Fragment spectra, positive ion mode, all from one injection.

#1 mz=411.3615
>25%: m/z 411.362 [precursor] 203.180 189.164 [C14H21+] 175.148 [C13H19+] 161.132 [C12H17+] 147.115 [C11H15+] 133.101 [C10H13+] 119.084 [C9H11+] 109.100 [C8H13+] 95.084 [C7H11+]
Assignment: Ion C29H47O+, likely [M+H]+ of C29H46O; structure open. Confidence 0.82. It comes off at 388 s.
Candidates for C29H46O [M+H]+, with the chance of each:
CC1(C)CCC2CCC3(C)C(=CCC4C5(C)CCC(=O)C(C)(C)C5CCC43C)C2C1, p=0.29
CC1CCC2(C)CCC3(C)C(=CCC4C5(C)CCC(=O)C(C)C5CCC43C)C2C1C, p=0.03
something else, p=0.68

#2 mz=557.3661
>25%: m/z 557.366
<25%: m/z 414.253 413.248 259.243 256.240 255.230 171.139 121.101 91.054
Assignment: Ion formula probably C28H54NaO9+. It comes off at 374 s.

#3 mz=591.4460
>25%: m/z 311.294 227.200 [C14H27O2+] 171.137 [C10H19O2+]
<25%: m/z 312.297 255.233 228.202 199.169 172.141 133.086 89.060
Assignment: [M+H]+ of C32H62O9; probably CCCCCCCCCCCC(=O)OCCOCCOCCOCCOCCOCCOC(=O)CCCCCCC or a near isomer. Confidence 0.70. It comes off at 450 s.
Candidates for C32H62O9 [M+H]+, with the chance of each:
CCCCCCCCCCCC(=O)OCCOCCOCCOCCOCCOCCOC(=O)CCCCCCC, p=0.70
CCCCCCCCCCCC(=O)OCCOCCOCCOCCOCCOCCOC(=O)C(CC)CCCC, p=0.03
something else, p=0.27

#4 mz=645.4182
>25%: m/z 645.419 [precursor]
<25%: m/z 642.471 501.303 256.235 255.232 [C16H31O2+] 173.143 172.142 171.138 [C10H19O2+] 133.100 [C10H13+] 95.085 [C7H11+]
Assignment: Tentatively CCCCCCCCCCCCCCCC(=O)OCCOCCOCCOCCOCCOCCOCCOCC(=O)O or a related isomer (C32H62O11, [M+Na]+). A better scan would help confirm this. Confidence 0.68. It comes off at 366 s.
Candidates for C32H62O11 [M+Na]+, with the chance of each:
CCCCCCCCCCCCCCCC(=O)OCCOCCOCCOCCOCCOCCOCCOCC(=O)O, p=0.68
something else, p=0.32

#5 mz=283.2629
>25%: m/z 283.263 [precursor] 265.252 [C18H33O+ (H2O lost)] 247.243 149.132 [C11H17+] 139.111 [C9H15O+] 135.117 [C10H15+] 109.101 [C8H13+] 97.101 [C7H13+] 83.084 [C6H11+] 81.070 [C6H9+]
Assignment: The ion is C18H35O2+. Confidence 1.00. It comes off at 414 s.

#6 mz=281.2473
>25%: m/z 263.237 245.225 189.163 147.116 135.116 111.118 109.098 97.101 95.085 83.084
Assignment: The ion is C18H33O2+. A better scan would help confirm this. It comes off at 382 s.

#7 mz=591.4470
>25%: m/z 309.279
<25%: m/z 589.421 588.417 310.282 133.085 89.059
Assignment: Ion formula probably C32H63O9+. A better scan would help confirm this. It comes off at 409 s.

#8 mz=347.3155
>25%: m/z 151.096 [C6H15O4+] 89.059
<25%: m/z 327.305 197.227 133.085 127.148 [C9H19+] 108.077 107.068 99.119 85.100
Assignment: Ion C20H43O4+, likely [M+H]+ of C20H42O4; structure open. A better scan would help confirm this. Confidence 0.74. It comes off at 384 s.
Candidates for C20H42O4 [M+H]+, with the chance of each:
2-[2-(2-tetradecoxyethoxy)ethoxy]ethanol, CCCCCCCCCCCCCCOCCOCCOCCO, p=0.31
2-[2-(2-tetradecan-5-yloxyethoxy)ethoxy]ethanol, CCCCCCCCCC(CCCC)OCCOCCOCCO, p=0.04
2-[2-(2-tetradecan-7-yloxyethoxy)ethoxy]ethanol, CCCCCCCC(CCCCCC)OCCOCCOCCO, p=0.03
something else, p=0.62

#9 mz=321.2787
>25%: m/z 321.278 [precursor]
<25%: m/z 303.264 121.102 [C9H13+] 113.059 [C6H9O2+] 109.100 [C8H13+] 95.084 [C7H11+] 87.043 83.084 [C6H11+] 81.068 79.053
Assignment: Tentatively pregnanediol, CC(O)C1CCC2C3CCC4CC(O)CCC4(C)C3CCC12C (C21H36O2, [M+H]+). A better scan would help confirm this. Confidence 0.54. It comes off at 346 s.
Candidates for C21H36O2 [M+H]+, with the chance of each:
pregnanediol, CC(O)C1CCC2C3CCC4CC(O)CCC4(C)C3CCC12C, p=0.54
CC(O)C1CCC2C3CCC4CC(C)(O)CCC4C3CCC12C, p=0.07
COC1CC2(C)C(C)CCC2C2CCC3CC(O)CCC3(C)C12, p=0.04
COC1CCC2(C)C(CCC3C4CC(C)(O)CC4(C)CCC32)C1, p=0.03
something else, p=0.32

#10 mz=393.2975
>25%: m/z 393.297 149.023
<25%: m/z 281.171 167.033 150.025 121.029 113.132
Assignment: Ion C22H42NaO4+, likely [M+Na]+ of C22H42O4; structure open. It comes off at 457 s.

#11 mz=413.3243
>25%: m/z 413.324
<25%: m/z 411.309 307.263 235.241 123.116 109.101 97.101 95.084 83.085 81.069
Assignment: Fragments with one fitting formula: 123.116 C9H15+, 109.101 C8H13+, 97.101 C7H13+, 83.085 C6H11+. It comes off at 383 s.

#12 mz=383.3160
>25%: m/z 305.284 287.277 135.117 [C10H15+] 121.101 [C9H13+] 109.099 105.070 [C8H9+] 95.086 [C7H11+] 93.070 [C7H9+] 83.084 [C6H11+] 81.069 [C6H9+]
Assignment: The ion is C23H43O4+. A better scan would help confirm this. Confidence 0.93. It comes off at 378 s.

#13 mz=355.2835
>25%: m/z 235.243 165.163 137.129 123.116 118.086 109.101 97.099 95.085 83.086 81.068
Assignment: The ion is C21H39O4+. It comes off at 386 s.

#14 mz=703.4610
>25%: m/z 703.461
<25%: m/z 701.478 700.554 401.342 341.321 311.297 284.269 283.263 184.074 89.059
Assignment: Unassigned. It comes off at 419 s.

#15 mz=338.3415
>25%: m/z 338.342 [precursor] 321.315 [C22H41O+ (NH3 lost)]
<25%: m/z 322.319 303.305 128.107 [C7H14NO+] 114.090 [C6H12NO+] 111.116 [C8H15+] 97.100 [C7H13+] 95.085 [C7H11+] 83.085 [C6H11+]
Assignment: A weak lead: FA 22:1 amide, C22H43NO, [M+H]+. Confidence 0.51. It comes off at 463 s.

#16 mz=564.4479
>25%: m/z 227.200 [C14H27O2+] 171.138 [C10H19O2+]
<25%: m/z 564.445 [precursor] 311.294 [C20H39O2+] 228.204 199.168 [C12H23O2+] 172.141
Assignment: Tentatively CCCCCCCCCCCC(=O)OCCOCCOCCOCCOCCOC(=O)CCCCCCC or a related isomer (C30H58O8, [M+NH4]+). Likely class: Glycerolipids. Confidence 0.57. It comes off at 452 s.
Candidates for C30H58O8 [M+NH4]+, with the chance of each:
CCCCCCCCCCCC(=O)OCCOCCOCCOCCOCCOC(=O)CCCCCCC, p=0.57
CCCCCCCCCCCC(=O)OCCOCCOCCOCCOCCOC(=O)C(CC)CCCC, p=0.07
something else, p=0.36

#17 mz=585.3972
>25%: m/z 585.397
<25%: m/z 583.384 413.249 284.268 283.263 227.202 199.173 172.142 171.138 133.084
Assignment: The ion is C30H58NaO9+. A better scan would help confirm this. It comes off at 413 s.

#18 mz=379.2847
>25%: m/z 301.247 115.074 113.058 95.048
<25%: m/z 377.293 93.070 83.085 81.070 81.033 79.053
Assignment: Ion formula probably C23H39O4+. It comes off at 371 s.

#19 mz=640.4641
>25%: m/z 171.138 [C10H19O2+]
<25%: m/z 640.465 [precursor] 637.396 269.247 [C17H33O2+] 255.231 [C16H31O2+] 227.201 199.169 [C12H23O2+] 172.142 143.106 [C8H15O2+] 89.059
Assignment: Tentatively CCCCCCCC(=O)OCCOCCOCCOCCOCCOCCOCCOCCOC(=O)CCCCCCC or a related isomer (C32H62O11, [M+NH4]+). Likely class: Fatty Acyls. Confidence 0.52. It comes off at 369 s.
Candidates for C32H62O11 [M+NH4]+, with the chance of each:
CCCCCCCC(=O)OCCOCCOCCOCCOCCOCCOCCOCCOC(=O)CCCCCCC, p=0.35
CCCCCCCCCC(=O)OCCOCCOCCOCCOCCOCCOCCOCCOC(=O)CCCCC, p=0.32
something else, p=0.33

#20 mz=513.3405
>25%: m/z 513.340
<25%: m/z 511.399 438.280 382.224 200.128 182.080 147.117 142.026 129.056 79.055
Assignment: Ion formula probably C28H49O8+. A better scan would help confirm this. It comes off at 379 s.

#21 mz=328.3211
>25%: m/z 328.321 [precursor] 90.090 [C4H12NO+]
<25%: m/z 326.301 311.293 [C20H39O2+ (NH3 lost)] 310.310 [C20H40NO+ (H2O lost)] 95.084 [C7H11+] 91.094
Assignment: [M+H]+ of C20H41NO2; probably NAE 18:0, CCCCCCCCCCCCCCCCCC(=O)NCCO or a near isomer. Confidence 0.77. It comes off at 372 s.

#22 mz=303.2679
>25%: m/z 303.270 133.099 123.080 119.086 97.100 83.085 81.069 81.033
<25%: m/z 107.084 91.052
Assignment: Fragments with one fitting formula: 123.080 C8H11O+, 97.100 C7H13+, 83.085 C6H11+, 81.033 C5H5O+. It comes off at 384 s.

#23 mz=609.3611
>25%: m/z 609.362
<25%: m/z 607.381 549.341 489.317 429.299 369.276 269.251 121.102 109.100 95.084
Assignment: Fragments with one fitting formula: 109.100 C8H13+. It comes off at 368 s.

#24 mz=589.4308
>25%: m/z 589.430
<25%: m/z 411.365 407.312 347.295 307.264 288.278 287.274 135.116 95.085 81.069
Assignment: Fragments with one fitting formula: 135.116 C10H15+, 95.085 C7H11+, 81.069 C6H9+. It comes off at 379 s.

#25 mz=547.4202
>25%: m/z 227.200 [C14H27O2+] 171.137 [C10H19O2+]
<25%: m/z 311.295 228.204 199.169 [C12H23O2+] 172.141
Assignment: Tentatively CCCCCCCCCCCC(=O)OCCOCCOCCOCCOCCOC(=O)CCCCCCC or a related isomer (C30H58O8, [M+H]+). Likely class: Glycerolipids. Confidence 0.70. It comes off at 452 s.
Candidates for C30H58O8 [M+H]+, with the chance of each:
CCCCCCCCCCCC(=O)OCCOCCOCCOCCOCCOC(=O)CCCCCCC, p=0.70
CCCCCCCCCCCC(=O)OCCOCCOCCOCCOCCOC(=O)C(CC)CCCC, p=0.08
something else, p=0.22

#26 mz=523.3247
>25%: m/z 523.324 [precursor]
<25%: m/z 521.342 520.330 464.308 463.303 [C27H43O6+ (H5NaO2 lost)] 403.282 [C25H39O4+] 269.246 [C17H33O2+] 142.026 [C6H6O4+•] 109.101 [C8H13+] 95.084
Assignment: Ion formula probably C27H48NaO8+. A better scan would help confirm this. Confidence 0.68. It comes off at 371 s.
Candidates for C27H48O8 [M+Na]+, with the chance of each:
2,3-diacetyloxypropyl 12-acetyloxyoctadecanoate, CCCCCCC(CCCCCCCCCCC(=O)OCC(COC(C)=O)OC(C)=O)OC(C)=O, p=0.24
CCCCCCCC(CCCCCCCCCC(=O)OCC(COC(C)=O)OC(C)=O)OC(C)=O, p=0.03
something else, p=0.73

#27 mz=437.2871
>25%: m/z 437.287 [precursor] 377.265 [C21H38NaO4+ (C2H4O2 lost)]
<25%: m/z 435.384 435.308 378.269 135.116 [C10H15+] 98.982 95.084 93.069 [C7H9+] 81.069 [C6H9+]
Assignment: Ion formula probably C23H42NaO6+. Confidence 0.83. It comes off at 386 s.

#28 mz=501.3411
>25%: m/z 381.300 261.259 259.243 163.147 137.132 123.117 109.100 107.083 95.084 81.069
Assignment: Fragments with one fitting formula: 163.147 C12H19+, 137.132 C10H17+, 81.069 C6H9+. It comes off at 370 s.

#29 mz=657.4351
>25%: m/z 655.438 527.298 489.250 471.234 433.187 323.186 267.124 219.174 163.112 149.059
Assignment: The ion is C39H61O8+. It comes off at 386 s.

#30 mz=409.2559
>25%: m/z 409.256 [precursor]
<25%: m/z 407.271 349.237 [C21H33O4+ (H5NaO2 lost)] 289.211 [C17H30NaO2+] 229.209 228.204 227.203 123.117 [C9H15+] 95.085 [C7H11+] 81.069 [C6H9+]
Assignment: Ion formula probably C21H38NaO6+. Confidence 0.68. It comes off at 346 s.

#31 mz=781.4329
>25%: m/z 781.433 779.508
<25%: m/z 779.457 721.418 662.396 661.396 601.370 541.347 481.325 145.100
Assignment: Ion formula probably C41H65O14+. A better scan would help confirm this. It comes off at 366 s.

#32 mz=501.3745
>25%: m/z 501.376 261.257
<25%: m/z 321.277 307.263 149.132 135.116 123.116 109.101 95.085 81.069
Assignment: Fragments with one fitting formula: 149.132 C11H17+, 135.116 C10H15+, 123.116 C9H15+, 95.085 C7H11+, 81.069 C6H9+. It comes off at 381 s.

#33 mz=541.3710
>25%: m/z 541.372 [precursor]
<25%: m/z 301.295 284.269 283.261 [C18H35O2+] 228.205 227.201 172.141 171.138 [C10H19O2+] 95.086 [C7H11+] 89.059
Assignment: [M+Na]+ of C28H54O8; probably CCCCCCCCCCCCCCCCCC(=O)OCCOCCOCCOCCOCC(=O)O or a near isomer. Likely class: Carboxylic acids and derivatives. A better scan would help confirm this. Confidence 0.74. It comes off at 416 s.
Candidates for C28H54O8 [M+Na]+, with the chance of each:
CCCCCCCCCCCCCCCCCC(=O)OCCOCCOCCOCCOCC(=O)O, p=0.74
something else, p=0.26

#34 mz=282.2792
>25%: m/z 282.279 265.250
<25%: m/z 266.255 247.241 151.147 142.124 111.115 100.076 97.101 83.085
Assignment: A weak lead: FA 18:1 amide, C18H35NO, [M+H]+. It comes off at 377 s.

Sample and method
Sample origin: Homo sapiens
Instrument: maXis
Extract: 90% ethanol-water
Material: feces (swab extract)
Project: AMG Veg 500 09222016
Tags: fecal, American Gut, plant eaters
